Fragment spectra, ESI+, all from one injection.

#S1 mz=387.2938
77.039:4 81.072:4 105.073:4 110.062:3 111.047:4 121.137:4 123.076:4 134.994:3 135.038:4 135.079:8 136.986:3 145.103:4 149.094:4 151.073:29 152.082:3 153.090:5 159.120:5 161.097:4[C11H13O+] 163.113:4[C11H15O+] 173.099:4 174.103:3 175.110:12 176.082:10 177.091:25[C11H13O2+] 187.020:4 189.100:4 189.126:11 191.107:100[C12H15O2+] 192.114:8 203.037:4 203.144:4 205.123:19[C13H17O2+] 209.075:4 221.887:3 311.180:4 384.331:3
Best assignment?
Ion formula probably C25H39O3+. This scan alone may not settle the call. Observed at 9.6 min.
Candidates, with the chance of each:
- 11'-Carboxy-gamma-chromanol, Cc1c(O)cc2c(c1C)OC(C)(CCCC(C)CCCC(C)CCC(=O)O)CC2 as [M+H-H2O]+: 18%
- CC(=O)C(C)CCCC(C)=CCCC1(C)CCc2c(C)c(O)c(C)c(C)c2O1 as [M+H]+: 4%
- not listed: 78%

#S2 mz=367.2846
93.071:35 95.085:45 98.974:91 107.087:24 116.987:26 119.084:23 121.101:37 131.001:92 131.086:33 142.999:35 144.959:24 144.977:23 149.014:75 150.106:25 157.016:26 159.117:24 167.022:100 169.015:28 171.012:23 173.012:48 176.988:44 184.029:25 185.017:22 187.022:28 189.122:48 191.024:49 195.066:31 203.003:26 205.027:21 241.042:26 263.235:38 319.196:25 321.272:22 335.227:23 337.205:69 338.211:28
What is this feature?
Small ions: 159.117 C12H15+, 131.086 C10H11+, 121.101 C9H13+, 95.085 C7H11+. Observed at 9.5 min.

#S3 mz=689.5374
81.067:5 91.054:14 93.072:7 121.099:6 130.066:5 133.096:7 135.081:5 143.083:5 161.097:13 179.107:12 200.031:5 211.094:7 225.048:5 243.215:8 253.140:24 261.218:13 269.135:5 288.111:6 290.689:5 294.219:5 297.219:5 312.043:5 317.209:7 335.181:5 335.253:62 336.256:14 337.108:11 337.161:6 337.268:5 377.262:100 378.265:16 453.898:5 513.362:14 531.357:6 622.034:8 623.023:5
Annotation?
Small ions: 130.066 C9H8N+, 91.054 C7H7+. Observed at 9.6 min.

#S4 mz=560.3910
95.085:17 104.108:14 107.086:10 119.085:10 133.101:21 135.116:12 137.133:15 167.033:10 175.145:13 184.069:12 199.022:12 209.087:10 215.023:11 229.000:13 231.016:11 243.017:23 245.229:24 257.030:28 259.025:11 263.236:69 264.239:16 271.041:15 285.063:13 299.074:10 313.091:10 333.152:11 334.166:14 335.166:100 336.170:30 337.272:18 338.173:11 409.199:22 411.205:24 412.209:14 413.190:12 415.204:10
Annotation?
Small ions: 137.133 C10H17+, 119.085 C9H11+, 107.086 C8H11+, 104.108 C5H14NO+. Observed at 9.7 min.

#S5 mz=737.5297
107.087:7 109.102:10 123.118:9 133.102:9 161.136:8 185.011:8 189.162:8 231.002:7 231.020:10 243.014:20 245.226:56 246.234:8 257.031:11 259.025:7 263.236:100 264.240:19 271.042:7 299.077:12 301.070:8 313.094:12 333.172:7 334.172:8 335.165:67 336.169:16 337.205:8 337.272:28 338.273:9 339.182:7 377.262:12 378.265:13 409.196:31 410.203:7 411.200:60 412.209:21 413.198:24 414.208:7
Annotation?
Small ions: 133.102 C10H13+, 123.118 C9H15+. Observed at 9.7 min.

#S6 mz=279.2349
79.056:11 81.070:27[C6H9+] 91.056:10 92.059:13 93.070:22[C7H9+] 95.086:97[C7H11+] 96.089:14 105.070:22[C8H9+] 107.086:37[C8H11+] 109.101:100[C8H13+] 110.103:13 113.061:6 117.071:13[C9H9+] 119.085:20[C9H11+] 121.103:22 123.115:19 127.074:9 131.084:28 133.105:8 135.080:9[C9H11O+] 137.129:10 145.102:21[C11H13+] 147.115:22 149.093:10 149.132:12[C11H17+] 153.091:8[C9H13O2+] 159.122:10 173.133:18 177.127:8 179.141:6 191.145:9 195.140:6 205.150:6 223.172:6 243.205:6 279.231:17[C18H31O2+ precursor]
Annotation?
Probably FA 18:3, C18H30O2, as [M+H]+. Observed at 9.8 min.

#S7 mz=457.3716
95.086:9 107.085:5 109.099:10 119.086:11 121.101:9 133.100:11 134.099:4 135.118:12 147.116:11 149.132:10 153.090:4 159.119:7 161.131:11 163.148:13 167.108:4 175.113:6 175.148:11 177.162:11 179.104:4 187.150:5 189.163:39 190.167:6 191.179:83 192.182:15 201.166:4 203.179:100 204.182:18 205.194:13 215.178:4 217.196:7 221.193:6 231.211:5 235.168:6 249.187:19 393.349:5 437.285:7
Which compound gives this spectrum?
Ion formula C30H49O3+; adduct and structure open. This ion alone may not settle the call. Observed at 9.9 min.

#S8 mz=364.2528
91.056:11 105.070:9[C8H9+] 108.044:11[C6H6NO+] 109.099:6 110.057:15 119.085:15[C9H11+] 121.103:10 131.083:7 133.099:5 135.114:6 136.040:100[C7H6NO2+] 137.129:6 138.053:12 145.102:10[C11H13+] 147.117:14[C11H15+] 149.132:7[C11H17+] 154.044:9 159.119:6 160.123:4 161.135:7 175.149:5[C13H19+] 184.065:5 201.164:8[C15H21+] 203.176:7 204.019:5 206.077:8 210.193:5 220.102:5 228.193:6 244.139:4 280.226:5[C17H30NO2+ loss of C4H4O2] 303.152:6 318.245:5 339.216:11 346.236:15 347.242:7
Annotation?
Ion formula probably C21H34NO4+. Observed at 9.6 min.

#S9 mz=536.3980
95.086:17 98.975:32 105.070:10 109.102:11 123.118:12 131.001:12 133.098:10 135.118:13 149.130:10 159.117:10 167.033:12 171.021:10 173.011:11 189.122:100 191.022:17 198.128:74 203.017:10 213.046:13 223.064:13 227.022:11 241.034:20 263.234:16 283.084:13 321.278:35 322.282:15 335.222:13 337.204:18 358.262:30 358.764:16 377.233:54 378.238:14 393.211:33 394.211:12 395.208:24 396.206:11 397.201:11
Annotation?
Small ions: 159.117 C12H15+, 133.098 C5H13N2O2+, 123.118 C9H15+, 109.102 C8H13+, 105.070 C8H9+, 95.086 C7H11+. Observed at 9.5 min.

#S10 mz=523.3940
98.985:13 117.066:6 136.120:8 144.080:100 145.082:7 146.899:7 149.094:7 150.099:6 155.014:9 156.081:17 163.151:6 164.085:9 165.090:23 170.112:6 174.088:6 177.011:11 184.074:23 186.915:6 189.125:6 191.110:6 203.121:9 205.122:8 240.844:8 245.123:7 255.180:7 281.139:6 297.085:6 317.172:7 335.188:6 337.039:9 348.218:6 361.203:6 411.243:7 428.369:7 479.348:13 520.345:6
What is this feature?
Small ions: 156.081 C11H10N+, 144.080 C10H10N+, 117.066 C4H9N2O2+. Observed at 9.6 min.

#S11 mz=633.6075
79.057:5 81.069:15[C6H9+] 83.083:7 93.070:4[C7H9+] 95.086:97[C7H11+] 96.089:7 97.102:38[C7H13+] 109.101:100[C8H13+] 110.104:15 111.118:40[C8H15+] 112.120:4 123.117:58[C9H15+] 124.120:6 125.133:17[C9H17+] 137.132:35 138.133:7 139.148:4 151.146:18 152.156:4 165.163:12[C12H21+] 179.182:8 193.197:8 207.209:13 208.217:3 225.221:5[C15H29O+] 227.235:6 239.236:3 263.272:59 264.276:9 281.283:63[C19H37O+] 282.287:18 299.292:35 300.294:6 317.175:8 335.184:8 336.286:5
Identity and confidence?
Ion formula probably C38H81O6+. This ion alone may not settle the call. Observed at 9.9 min.

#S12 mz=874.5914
149.132:2 201.163:4 204.084:2 208.061:6[C10H10NO4+] 215.180:4[C16H23+] 229.161:3 288.128:3 317.175:2 335.184:3 339.266:16 340.269:5 354.170:3 356.189:3 357.280:10[C24H37O2+] 358.280:4 368.182:2 464.283:100 465.285:23 466.277:7[C29H40NO2S+] 482.293:3 820.556:5[C50H78NO6S+ loss of 3 H2O] 821.569:3 822.557:2 856.561:2
What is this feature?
Tentatively CC(CCC(=O)OC1CCC2(C)C(C1)CC(O)C1C2CCC2(C)C(C(C)CCC(=O)NCCS(=O)(=O)O)CCC12)C1CCC2C3C(O)CC4CC(O)CCC4(C)C3CCC12C or a related isomer (C50H83NO9S, [M+H]+). Observed at 9.9 min.
Candidates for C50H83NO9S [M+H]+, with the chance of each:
- CC(CCC(=O)OC1CCC2(C)C(CCC3C2CC(O)C2(C)C(C(C)CCC(=O)NCCS(=O)(=O)O)CCC32)C1)C1CCC2C3C(O)CC4CC(O)CCC4(C)C3CCC12C: 21%
- CC(CCC(=O)OC1CCC2(C)C(C1)CC(O)C1C2CCC2(C)C(C(C)CCC(=O)NCCS(=O)(=O)O)CCC12)C1CCC2C3C(O)CC4CC(O)CCC4(C)C3CCC12C: 15%
- CC(CCC(=O)OC1CCC2(C)C(CCC3C2CC(O)C2(C)C(C(C)CCC(=O)NCCS(=O)(=O)O)CCC32)C1)C1CCC2C3CCC4CC(O)CCC4(C)C3CC(O)C12C (in silico): 4%
- CC(CCC(=O)OC1CC2CC(O)CCC2(C)C2CCC3(C)C(C(C)CCC(=O)NCCS(=O)(=O)O)CCC3C12)C1CCC2C3C(O)CC4CC(O)CCC4(C)C3CCC12C: 3%
- not listed: 57%

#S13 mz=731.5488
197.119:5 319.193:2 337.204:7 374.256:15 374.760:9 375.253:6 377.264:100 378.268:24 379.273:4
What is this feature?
Ion formula probably C42H76NaO8+. This ion alone may not settle the call. Observed at 9.7 min.

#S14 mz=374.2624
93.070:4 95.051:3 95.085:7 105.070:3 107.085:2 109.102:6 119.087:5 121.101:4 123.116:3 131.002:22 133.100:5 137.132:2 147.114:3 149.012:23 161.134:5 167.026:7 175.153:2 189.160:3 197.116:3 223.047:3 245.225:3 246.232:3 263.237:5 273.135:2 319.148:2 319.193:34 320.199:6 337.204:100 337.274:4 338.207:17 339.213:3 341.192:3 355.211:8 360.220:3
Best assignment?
Small ions: 109.102 C8H13+, 95.085 C7H11+. Observed at 9.7 min.

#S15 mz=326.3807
126.979:2 128.042:3 148.122:3 153.010:2 163.080:2 175.147:3 179.076:2 184.204:7 186.221:39[C12H28N+] 187.224:11 188.973:3 193.047:2 205.181:2 206.204:2 220.882:2 225.106:2 228.888:3 232.952:2 235.892:2 236.924:4 246.984:3 247.082:3 247.250:2 251.914:2 256.264:2 262.265:2 262.991:2 274.026:2 279.147:2 288.761:2 292.254:2 326.377:100[C22H48N+ precursor]
Identity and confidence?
Tentatively Didecyl-dimethylammonium, CCCCCCCCCC[N+](C)(C)CCCCCCCCCC or a related isomer (C22H48N, [M]+). Observed at 9.5 min.
Candidates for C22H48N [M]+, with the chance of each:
- Didecyl-dimethylammonium, CCCCCCCCCC[N+](C)(C)CCCCCCCCCC: 56%
- not listed: 44%

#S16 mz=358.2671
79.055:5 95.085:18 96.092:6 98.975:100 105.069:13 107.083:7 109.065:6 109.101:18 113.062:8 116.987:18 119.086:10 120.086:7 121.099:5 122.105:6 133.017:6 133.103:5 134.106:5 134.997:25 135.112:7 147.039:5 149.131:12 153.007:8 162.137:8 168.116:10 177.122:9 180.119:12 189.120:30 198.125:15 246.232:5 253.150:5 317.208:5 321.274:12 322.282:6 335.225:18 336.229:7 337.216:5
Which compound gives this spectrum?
Small ions: 119.086 C9H11+, 109.101 C8H13+, 109.065 C7H9O+. Observed at 9.5 min.

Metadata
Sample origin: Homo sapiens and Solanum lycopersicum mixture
MS platform: maXis
Preparation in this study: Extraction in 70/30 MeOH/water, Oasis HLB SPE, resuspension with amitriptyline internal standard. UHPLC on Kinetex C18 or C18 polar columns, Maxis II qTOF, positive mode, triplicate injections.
Run details: extract: 70/30 methanol/water, SPE Oasis HLB; material: mixture of human serum (NIST SRM 1950), human fecal extracts and tomato seedling extract; serum percent: 0
Study: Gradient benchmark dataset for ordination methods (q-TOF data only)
